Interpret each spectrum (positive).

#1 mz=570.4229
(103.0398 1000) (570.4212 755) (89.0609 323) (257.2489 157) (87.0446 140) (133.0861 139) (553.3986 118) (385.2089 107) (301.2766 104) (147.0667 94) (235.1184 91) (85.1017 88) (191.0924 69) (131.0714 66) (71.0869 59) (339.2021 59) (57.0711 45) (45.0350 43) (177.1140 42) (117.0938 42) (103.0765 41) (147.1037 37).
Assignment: Losses from the precursor: NH3 to 553.3986. Fragments: 257.2489 C16H33O2+, 103.0398 C4H7O3+, 89.0609 C4H9O2+. [M+NH4]+ of C28H56O10; a weak lead is CCCCCCCCCCCCOCCOCCOCCOCCOCCOCCOCCOCC(=O)O or something close to it. Likely class: Carboxylic acids and derivatives. Estimated probability 0.53. RT 627 s.
Structure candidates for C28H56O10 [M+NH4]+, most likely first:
CCCCCCCCCCCCOCCOCCOCCOCCOCCOCCOCCOCC(=O)O 0.53
none of these 0.47

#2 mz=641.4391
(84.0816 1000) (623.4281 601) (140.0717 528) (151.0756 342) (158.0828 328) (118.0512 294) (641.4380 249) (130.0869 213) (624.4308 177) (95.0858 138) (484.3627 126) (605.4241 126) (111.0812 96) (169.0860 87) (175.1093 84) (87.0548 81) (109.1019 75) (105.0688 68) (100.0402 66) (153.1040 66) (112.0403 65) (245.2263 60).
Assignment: Losses from the precursor: H2O to 623.4281. Low-mass fragments fit 140.0717 C7H10NO2+, 118.0512 C4H8NO3+, 84.0816 C5H10N+. Commonly read as 84.0816 (lysine or pipecolate immonium), though other structures fit. Formula: undetermined. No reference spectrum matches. RT 593 s.

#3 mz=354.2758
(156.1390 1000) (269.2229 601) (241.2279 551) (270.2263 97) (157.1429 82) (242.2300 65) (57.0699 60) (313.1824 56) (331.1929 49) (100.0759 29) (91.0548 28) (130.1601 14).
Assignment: Tentative composition C19H36N3O3+. Estimated probability 0.50. RT 563 s.

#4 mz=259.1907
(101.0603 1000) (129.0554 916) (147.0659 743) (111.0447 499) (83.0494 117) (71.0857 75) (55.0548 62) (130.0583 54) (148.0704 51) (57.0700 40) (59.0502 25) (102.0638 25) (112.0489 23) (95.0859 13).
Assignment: [M+H]+ of C14H26O4; probably Mono(2-ethylhexyl) adipate, CCCCC(CC)COC(=O)CCCCC(=O)O or a near isomer. Likely class: Fatty Acyls. Estimated probability 0.83. RT 560 s.
Structure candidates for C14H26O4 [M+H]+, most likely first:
Mono(2-ethylhexyl) adipate, CCCCC(CC)COC(=O)CCCCC(=O)O 0.40
Diisobutyl adipate, CC(C)COC(=O)CCCCC(=O)OCC(C)C 0.04
none of these 0.56

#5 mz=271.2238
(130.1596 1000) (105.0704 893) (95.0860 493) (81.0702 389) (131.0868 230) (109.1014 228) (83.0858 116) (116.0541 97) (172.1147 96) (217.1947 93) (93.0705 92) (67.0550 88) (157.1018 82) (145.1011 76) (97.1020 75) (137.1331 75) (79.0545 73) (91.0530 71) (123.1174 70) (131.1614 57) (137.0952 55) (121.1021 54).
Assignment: Low-mass fragments fit 67.0550 C5H7+. Formula: undetermined. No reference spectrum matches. RT 603 s.

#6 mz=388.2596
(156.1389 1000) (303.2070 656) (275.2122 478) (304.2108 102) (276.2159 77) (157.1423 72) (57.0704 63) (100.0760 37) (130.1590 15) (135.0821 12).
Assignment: Tentative composition C22H34N3O3+. Estimated probability 0.63. RT 561 s.

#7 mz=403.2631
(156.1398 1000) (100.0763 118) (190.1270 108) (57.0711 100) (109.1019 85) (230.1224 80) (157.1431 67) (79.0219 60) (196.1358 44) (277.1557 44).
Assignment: Low-mass fragments fit 156.1398 C9H18NO+, 109.1019 C8H13+, 100.0763 C5H10NO+. Formula candidates: C20H39N2O4S+, score 0.51. Top candidate: [M+H]+ of C20H38N2O4S. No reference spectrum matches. RT 593 s.

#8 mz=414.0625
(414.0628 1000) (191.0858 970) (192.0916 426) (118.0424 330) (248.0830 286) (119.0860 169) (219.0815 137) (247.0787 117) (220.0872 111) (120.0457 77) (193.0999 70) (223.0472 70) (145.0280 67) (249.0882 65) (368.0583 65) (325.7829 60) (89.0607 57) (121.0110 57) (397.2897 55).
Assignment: Low-mass fragments fit 119.0860 C9H11+, 89.0607 C4H9O2+. Formula: undetermined. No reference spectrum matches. RT 619 s.

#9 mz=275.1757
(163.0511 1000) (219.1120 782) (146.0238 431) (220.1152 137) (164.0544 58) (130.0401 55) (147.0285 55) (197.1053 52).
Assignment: Ion C16H23N2O2+, likely [M+H]+ of C16H22N2O2; structure open. Estimated probability 0.70. RT 623 s.

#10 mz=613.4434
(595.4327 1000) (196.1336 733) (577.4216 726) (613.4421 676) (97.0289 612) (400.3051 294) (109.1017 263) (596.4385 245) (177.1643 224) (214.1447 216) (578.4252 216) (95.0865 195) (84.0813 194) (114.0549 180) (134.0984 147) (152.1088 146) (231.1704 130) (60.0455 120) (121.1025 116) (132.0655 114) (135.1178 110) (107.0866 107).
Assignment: Losses from the precursor: H2O to 595.4327. Fragment formulas: 595.4327 C33H59N2O7+, 577.4216 C33H57N2O6+, 196.1336 C11H18NO2+, 177.1643 C13H21+, 109.1017 C8H13+, 97.0289 C5H5O2+. Tentative composition C33H61N2O8+. Estimated probability 0.53. RT 624 s.

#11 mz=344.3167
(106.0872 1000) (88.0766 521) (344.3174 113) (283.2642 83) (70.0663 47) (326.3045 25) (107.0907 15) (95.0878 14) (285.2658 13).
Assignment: Fragments: 106.0872 C4H12NO2+, 88.0766 C4H10NO+. [M+H]+ of C20H41NO3; probably N,N-bis(2-hydroxyethyl)hexadecanamide, CCCCCCCCCCCCCCCC(=O)N(CCO)CCO or a near isomer. Estimated probability 0.78. RT 632 s.
Structure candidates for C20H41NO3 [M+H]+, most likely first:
N,N-bis(2-hydroxyethyl)hexadecanamide, CCCCCCCCCCCCCCCC(=O)N(CCO)CCO 0.78
none of these 0.22

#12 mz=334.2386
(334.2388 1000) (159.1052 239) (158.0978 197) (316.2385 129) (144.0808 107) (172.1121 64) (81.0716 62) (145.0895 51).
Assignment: Fragments: 172.1121 C12H14N+, 158.0978 C11H12N+, 144.0808 C10H10N+. Tentative composition C20H32NO3+. Estimated probability 0.85. RT 597 s.
Structure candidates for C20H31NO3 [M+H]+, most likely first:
CCCC(Cc1ccccc1N1CCCC(CO)C1)C(=O)OCC 0.15
COC(=O)C1CCC2C3CCC4NC(=O)CCC4(C)C3CCC12C 0.03
7-[4-(3-hydroxyoctyl)-3-pyridinyl]hept-5-enoic acid, CCCCCC(O)CCc1ccncc1CC=CCCCC(=O)O 0.03
none of these 0.79

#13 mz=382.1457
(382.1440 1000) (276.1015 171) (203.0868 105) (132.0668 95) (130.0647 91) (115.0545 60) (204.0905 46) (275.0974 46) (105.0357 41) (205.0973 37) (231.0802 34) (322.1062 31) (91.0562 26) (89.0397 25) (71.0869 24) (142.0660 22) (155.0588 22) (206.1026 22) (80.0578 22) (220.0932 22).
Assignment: Losses from the precursor: C6H10O5 to 220.0932. Low-mass fragments fit 132.0668 C5H10NO3+, 115.0545 C9H7+, 89.0397 C7H5+. Formula: undetermined. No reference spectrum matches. RT 606 s.

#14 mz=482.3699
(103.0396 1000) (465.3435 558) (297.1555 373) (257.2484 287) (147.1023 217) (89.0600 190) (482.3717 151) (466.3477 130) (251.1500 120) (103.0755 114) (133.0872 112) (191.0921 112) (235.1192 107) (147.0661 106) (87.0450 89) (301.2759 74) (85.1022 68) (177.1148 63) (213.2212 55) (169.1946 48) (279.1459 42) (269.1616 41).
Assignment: Losses from the precursor: NH3 to 465.3435. [M+NH4]+ of C24H48O8; probably 3,6,9,12,15,18-Hexaoxatriacontanoic acid, CCCCCCCCCCCCOCCOCCOCCOCCOCCOCC(=O)O or a near isomer. Likely class: Carboxylic acids and derivatives. Estimated probability 0.72. RT 628 s.
Structure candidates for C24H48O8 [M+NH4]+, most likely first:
3,6,9,12,15,18-Hexaoxatriacontanoic acid, CCCCCCCCCCCCOCCOCCOCCOCCOCCOCC(=O)O 0.72
none of these 0.28

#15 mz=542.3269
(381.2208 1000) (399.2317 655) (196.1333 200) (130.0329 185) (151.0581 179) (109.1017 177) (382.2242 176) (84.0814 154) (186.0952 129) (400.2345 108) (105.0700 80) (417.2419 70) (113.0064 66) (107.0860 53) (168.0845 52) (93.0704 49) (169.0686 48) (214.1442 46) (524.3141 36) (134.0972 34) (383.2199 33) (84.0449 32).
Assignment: Low-mass fragments fit 109.1017 C8H13+, 105.0700 C8H9+, 84.0814 C5H10N+. Commonly read as 84.0814 (lysine or pipecolate immonium), though other structures fit. Formula candidates: C27H48N3O6S+, score 0.15. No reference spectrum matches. RT 559 s.

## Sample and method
Organism: Streptomyces sp. BRA-346
Mass spectrometer: ESI-qQTOF Impact II
Sample: treatment: ampicillin; dose: 100 ug/ml; medium: A1 medium
Study: Streptomyces sp. BRA-346 ChemicalElicitation
Tags: Marine Bacteria, Chemical Elicitation, Epoxyketone peptides, Proteasome inhibitors, Metabolomics, NP3_MS_Workflow
Accession: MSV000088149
